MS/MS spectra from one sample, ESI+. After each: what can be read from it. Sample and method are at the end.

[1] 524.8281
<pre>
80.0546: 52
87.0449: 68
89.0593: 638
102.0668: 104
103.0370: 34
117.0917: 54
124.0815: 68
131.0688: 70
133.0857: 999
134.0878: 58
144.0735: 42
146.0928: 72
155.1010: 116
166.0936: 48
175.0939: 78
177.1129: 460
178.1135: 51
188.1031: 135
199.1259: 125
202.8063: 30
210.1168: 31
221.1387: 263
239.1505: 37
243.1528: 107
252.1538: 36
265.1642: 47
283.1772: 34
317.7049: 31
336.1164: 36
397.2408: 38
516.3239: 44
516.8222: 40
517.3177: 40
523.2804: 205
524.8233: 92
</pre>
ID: Small ions: 117.0917 C6H13O2+, 89.0593 C4H9O2+, 87.0449 C4H7O2+. Observed at 3.4 min.

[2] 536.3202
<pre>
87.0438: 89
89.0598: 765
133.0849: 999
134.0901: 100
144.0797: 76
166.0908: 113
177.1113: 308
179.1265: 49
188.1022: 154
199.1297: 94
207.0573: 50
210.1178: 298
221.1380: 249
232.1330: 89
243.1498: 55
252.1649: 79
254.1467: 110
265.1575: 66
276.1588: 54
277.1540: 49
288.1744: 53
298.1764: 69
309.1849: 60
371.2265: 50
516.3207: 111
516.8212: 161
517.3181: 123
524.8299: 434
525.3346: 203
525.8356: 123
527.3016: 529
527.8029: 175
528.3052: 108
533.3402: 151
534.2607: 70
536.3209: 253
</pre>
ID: Small ions: 144.0797 C10H10N+, 89.0598 C4H9O2+, 87.0438 C4H7O2+. Observed at 3.4 min.

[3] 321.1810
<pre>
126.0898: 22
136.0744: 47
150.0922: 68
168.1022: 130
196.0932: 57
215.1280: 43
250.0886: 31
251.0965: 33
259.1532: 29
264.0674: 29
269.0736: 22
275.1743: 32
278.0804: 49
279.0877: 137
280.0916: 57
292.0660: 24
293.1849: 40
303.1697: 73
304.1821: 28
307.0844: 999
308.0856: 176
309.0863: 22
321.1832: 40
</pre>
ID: Ion formula probably C17H25N2O4+. Some main peaks are unassigned, so the spectrum may be mixed. Observed at 3.4 min.

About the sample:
Organism or sample type: Homo sapiens
Acquired on: maXis
Study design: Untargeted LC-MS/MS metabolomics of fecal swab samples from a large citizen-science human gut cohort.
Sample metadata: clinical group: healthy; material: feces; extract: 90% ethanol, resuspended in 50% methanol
Title: AmericanGut3K dataset
Repository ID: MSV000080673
